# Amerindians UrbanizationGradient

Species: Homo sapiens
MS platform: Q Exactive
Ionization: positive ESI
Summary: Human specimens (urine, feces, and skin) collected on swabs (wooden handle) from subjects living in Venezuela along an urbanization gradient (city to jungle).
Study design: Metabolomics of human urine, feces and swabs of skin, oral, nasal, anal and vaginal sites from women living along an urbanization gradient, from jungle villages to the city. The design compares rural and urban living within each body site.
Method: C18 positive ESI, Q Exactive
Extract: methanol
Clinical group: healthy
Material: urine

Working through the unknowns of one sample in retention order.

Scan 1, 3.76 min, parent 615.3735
(95.0856 10) [C7H11+] (129.0911 29) [C7H13O2+] (141.0185 8) [C6H5O4+] (145.1014 11) [C11H13+] (159.1171 10) [C12H15+] (213.1638 10) [C16H21+] (227.1798 9) [C17H23+] (253.1952 15) [C19H25+] (323.2735 9) [C24H35+] (349.2897 18) (367.3001 22) (385.3105 100) [C26H41O2+] (386.3140 15) (403.3214 27) [C26H43O3+]
Interpretation: Likely formula C32H54O11 ([M+H]+, ion C32H55O11+). (p = 0.76)

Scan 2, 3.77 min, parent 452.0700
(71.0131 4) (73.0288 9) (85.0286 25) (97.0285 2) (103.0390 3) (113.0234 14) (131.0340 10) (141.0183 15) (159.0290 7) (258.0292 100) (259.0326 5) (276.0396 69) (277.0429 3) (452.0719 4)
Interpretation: Small ions: 113.0234 C5H5O3+, 85.0286 C4H5O2+, 73.0288 C3H5O2+. Formula candidates: C14H19N3O12P+, score 0.17.

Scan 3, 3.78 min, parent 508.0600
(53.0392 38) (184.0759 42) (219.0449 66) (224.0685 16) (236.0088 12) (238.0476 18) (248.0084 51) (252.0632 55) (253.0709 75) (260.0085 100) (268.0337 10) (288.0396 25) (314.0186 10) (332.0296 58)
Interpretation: Losses from the precursor: C6H8O6 to 332.0296. Small ions: 53.0392 C4H5+.

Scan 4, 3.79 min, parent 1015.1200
(53.0392 20) [C4H5+] (184.0758 15) [C12H10NO+] (219.0449 33) (224.0684 7) (236.0086 8) (238.0476 8) (248.0086 24) (252.0631 29) (253.0708 38) (260.0083 48) (268.0333 7) (288.0394 19) (314.0185 7) (332.0295 100)
Interpretation: Best ion formula, uncertain: C40H35Cl2F6N2O18+. This ion alone may not settle the call. (p = 0.64)

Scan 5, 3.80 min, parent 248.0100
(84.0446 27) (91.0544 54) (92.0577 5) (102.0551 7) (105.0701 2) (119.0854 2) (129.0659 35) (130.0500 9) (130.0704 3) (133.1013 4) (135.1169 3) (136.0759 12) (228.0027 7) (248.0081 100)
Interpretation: Not annotated.

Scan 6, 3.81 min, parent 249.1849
(91.0543 47) [C7H7+] (93.0700 42) [C7H9+] (105.0700 79) [C8H9+] (107.0856 27) [C8H11+] (119.0856 100) [C9H11+] (133.1013 59) [C10H13+] (147.0805 57) [C10H11O+] (147.1169 30) [C11H15+] (157.0499 30) (161.0963 50) [C11H13O+] (165.0913 32) [C10H13O2+] (189.1639 77) [C14H21+] (231.1748 43) [C16H23O+] (249.1851 68) [C16H25O2+ precursor]
Interpretation: Likely formula C16H24O2 ([M+H]+, ion C16H25O2+). (p = 0.78)

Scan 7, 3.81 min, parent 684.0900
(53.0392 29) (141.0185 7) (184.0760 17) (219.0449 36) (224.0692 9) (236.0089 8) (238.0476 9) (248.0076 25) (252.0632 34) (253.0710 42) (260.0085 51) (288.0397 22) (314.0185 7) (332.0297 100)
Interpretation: Small ions: 53.0392 C4H5+.

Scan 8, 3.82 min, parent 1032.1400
(53.0392 8) [C4H5+] (184.0759 7) [C12H10NO+] (219.0449 17) (224.0683 4) (236.0087 4) (238.0477 4) (248.0076 13) (252.0631 16) (253.0709 20) (260.0084 24) (288.0396 15) (314.0186 5) (332.0296 100) (333.0329 6)
Interpretation: Best ion formula, uncertain: C40H38Cl2F6N3O18+. This ion alone may not settle the call. (p = 0.50)

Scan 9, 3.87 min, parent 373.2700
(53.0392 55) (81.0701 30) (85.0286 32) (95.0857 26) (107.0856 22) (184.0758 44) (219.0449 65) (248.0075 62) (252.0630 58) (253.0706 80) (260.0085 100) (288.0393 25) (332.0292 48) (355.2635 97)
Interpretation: Small ions: 107.0856 C8H11+, 95.0857 C7H11+, 85.0286 C4H5O2+, 81.0701 C6H9+, 53.0392 C4H5+.

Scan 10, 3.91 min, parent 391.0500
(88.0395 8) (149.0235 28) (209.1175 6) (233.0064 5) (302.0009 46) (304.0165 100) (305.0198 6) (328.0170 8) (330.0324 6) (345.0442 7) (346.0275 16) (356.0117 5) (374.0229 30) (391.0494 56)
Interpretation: Losses from the precursor: NH3 to 374.0229, CH3NO to 346.0275. Small ions: 88.0395 C3H6NO2+.

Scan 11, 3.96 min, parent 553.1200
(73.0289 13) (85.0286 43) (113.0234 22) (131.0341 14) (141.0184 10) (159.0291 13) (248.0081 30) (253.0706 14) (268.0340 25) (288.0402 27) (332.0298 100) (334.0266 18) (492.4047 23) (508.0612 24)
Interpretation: Losses from the precursor: C2H7N to 508.0612. Small ions: 113.0234 C5H5O3+, 85.0286 C4H5O2+, 73.0289 C3H5O2+.

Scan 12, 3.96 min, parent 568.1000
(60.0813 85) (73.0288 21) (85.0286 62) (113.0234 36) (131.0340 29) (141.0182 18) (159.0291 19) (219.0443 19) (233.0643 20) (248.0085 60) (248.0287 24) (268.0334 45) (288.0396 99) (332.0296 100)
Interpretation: Small ions: 113.0234 C5H5O3+, 85.0286 C4H5O2+, 73.0288 C3H5O2+, 60.0813 C3H10N+.

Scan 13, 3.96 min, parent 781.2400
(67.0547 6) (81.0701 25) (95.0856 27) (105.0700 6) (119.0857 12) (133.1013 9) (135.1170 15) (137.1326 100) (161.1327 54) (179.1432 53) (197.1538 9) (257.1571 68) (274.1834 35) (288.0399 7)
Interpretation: Small ions: 161.1327 C12H17+, 137.1326 C10H17+, 135.1170 C10H15+, 133.1013 C10H13+, 119.0857 C9H11+, 105.0700 C8H9+, 95.0856 C7H11+, 81.0701 C6H9+, 67.0547 C5H7+.

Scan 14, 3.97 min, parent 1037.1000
(85.0286 9) [C4H5O2+] (113.0234 4) [C5H5O3+] (199.0214 7) (250.0051 6) (270.0305 4) (290.0378 6) (310.0212 11) (332.0294 5) (334.0268 14) (354.0120 100) (355.0152 6) (372.0226 5) (510.0599 8) (530.0439 18)
Interpretation: Likely formula C20H17ClF3NO9 ([2M+Na]+, ion C40H34Cl2F6N2NaO18+). This ion alone may not settle the call. (p = 0.83)

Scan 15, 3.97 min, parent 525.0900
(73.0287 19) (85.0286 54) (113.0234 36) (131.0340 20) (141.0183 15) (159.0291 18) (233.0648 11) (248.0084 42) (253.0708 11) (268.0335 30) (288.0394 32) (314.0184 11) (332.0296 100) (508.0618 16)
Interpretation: Small ions: 113.0234 C5H5O3+, 85.0286 C4H5O2+, 73.0287 C3H5O2+. Formula candidates: C23H17N4O11+, score 0.23; C24H21N4O6S2+, score 0.20.

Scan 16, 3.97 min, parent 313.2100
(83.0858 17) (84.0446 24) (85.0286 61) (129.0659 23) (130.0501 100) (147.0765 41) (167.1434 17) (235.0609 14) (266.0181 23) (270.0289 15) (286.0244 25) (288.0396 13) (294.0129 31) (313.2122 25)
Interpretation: Small ions: 147.0765 C5H11N2O3+, 85.0286 C4H5O2+, 84.0446 C4H6NO+, 83.0858 C6H11+.

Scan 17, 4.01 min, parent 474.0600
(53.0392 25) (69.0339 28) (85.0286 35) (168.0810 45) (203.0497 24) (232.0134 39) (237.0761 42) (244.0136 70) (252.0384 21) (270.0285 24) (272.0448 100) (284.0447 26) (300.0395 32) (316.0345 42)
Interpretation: Small ions: 85.0286 C4H5O2+, 69.0339 C4H5O+, 53.0392 C4H5+.

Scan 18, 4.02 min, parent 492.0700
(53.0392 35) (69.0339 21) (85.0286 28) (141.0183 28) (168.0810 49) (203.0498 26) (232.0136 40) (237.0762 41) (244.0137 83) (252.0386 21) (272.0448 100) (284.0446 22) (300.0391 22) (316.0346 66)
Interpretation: Small ions: 85.0286 C4H5O2+, 69.0339 C4H5O+, 53.0392 C4H5+.

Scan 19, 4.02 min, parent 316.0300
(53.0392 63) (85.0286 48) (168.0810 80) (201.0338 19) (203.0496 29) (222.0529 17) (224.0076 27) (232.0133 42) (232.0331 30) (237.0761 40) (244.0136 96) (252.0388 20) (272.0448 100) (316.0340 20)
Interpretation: Small ions: 85.0286 C4H5O2+, 53.0392 C4H5+.

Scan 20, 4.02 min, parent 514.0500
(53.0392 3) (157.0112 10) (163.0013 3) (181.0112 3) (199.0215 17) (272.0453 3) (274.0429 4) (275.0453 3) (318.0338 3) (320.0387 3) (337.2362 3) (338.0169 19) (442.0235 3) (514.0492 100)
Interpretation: Losses from the precursor: C6H8O6 to 338.0169. Small ions: 53.0392 C4H5+.

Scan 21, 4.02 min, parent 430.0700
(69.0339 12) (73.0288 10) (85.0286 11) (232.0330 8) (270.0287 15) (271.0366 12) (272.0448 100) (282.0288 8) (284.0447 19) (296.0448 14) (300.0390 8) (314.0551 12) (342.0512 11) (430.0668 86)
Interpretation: Small ions: 85.0286 C4H5O2+, 73.0288 C3H5O2+, 69.0339 C4H5O+. Formula candidates: C15H22NNaO8PS+, score 0.09.

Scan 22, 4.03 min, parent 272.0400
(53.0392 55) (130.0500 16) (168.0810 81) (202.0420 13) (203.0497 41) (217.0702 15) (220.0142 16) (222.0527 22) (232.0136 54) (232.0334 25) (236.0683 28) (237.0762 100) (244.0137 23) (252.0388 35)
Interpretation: Small ions: 130.0500 C5H8NO3+, 53.0392 C4H5+.

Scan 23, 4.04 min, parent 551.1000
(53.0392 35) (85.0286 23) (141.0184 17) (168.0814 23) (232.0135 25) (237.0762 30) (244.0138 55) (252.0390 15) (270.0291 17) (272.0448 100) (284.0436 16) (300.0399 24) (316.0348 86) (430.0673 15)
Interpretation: Small ions: 85.0286 C4H5O2+, 53.0392 C4H5+.

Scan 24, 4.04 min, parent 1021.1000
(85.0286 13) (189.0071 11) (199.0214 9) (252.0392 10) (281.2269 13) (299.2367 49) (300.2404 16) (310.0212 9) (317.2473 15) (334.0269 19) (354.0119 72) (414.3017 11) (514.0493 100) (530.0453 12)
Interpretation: Small ions: 85.0286 C4H5O2+.

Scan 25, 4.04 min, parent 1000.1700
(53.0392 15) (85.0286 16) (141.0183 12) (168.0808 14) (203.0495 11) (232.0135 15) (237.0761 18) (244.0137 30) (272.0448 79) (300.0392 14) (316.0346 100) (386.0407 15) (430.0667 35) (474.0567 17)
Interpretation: Small ions: 85.0286 C4H5O2+, 53.0392 C4H5+.

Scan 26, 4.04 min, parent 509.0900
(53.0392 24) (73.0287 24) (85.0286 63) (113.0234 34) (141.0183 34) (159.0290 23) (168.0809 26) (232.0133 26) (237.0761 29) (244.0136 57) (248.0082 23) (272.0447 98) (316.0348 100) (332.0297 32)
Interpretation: Formula candidates: C18H25N2O11S2+, score 0.74. The first would be C18H24N2O11S2 as [M+H]+. Under C18H25N2O11S2+: fragment formulas: 332.0297 C8H14NO11S+, 316.0348 C8H14NO10S+, 272.0447 C7H14NO8S+, 248.0082 C4H10NO9S+, 244.0136 C5H10NO8S+, 232.0133 C4H10NO8S+, 168.0809 C12H10N+, 141.0183 C6H5O4+, 113.0234 C5H5O3+, 85.0286 C4H5O2+, 73.0287 C3H5O2+, 53.0392 C4H5+.

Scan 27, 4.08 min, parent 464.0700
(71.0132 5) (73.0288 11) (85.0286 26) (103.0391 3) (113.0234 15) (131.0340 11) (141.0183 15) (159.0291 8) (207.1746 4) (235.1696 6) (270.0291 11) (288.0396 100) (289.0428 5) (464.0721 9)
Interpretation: Small ions: 113.0234 C5H5O3+, 85.0286 C4H5O2+, 73.0288 C3H5O2+.

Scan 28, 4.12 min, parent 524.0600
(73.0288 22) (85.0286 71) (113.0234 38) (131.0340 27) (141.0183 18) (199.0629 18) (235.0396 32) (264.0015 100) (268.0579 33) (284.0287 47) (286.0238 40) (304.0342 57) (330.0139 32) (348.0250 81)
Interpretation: Small ions: 113.0234 C5H5O3+, 85.0286 C4H5O2+, 73.0288 C3H5O2+.

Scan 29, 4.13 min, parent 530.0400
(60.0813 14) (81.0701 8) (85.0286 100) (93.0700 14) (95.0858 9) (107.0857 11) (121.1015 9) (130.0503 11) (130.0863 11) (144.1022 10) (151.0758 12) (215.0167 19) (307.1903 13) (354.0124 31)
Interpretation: Small ions: 144.1022 C7H14NO2+, 130.0503 C5H8NO3+, 121.1015 C9H13+, 107.0857 C8H11+, 95.0858 C7H11+, 93.0700 C7H9+, 85.0286 C4H5O2+, 81.0701 C6H9+, 60.0813 C3H10N+.
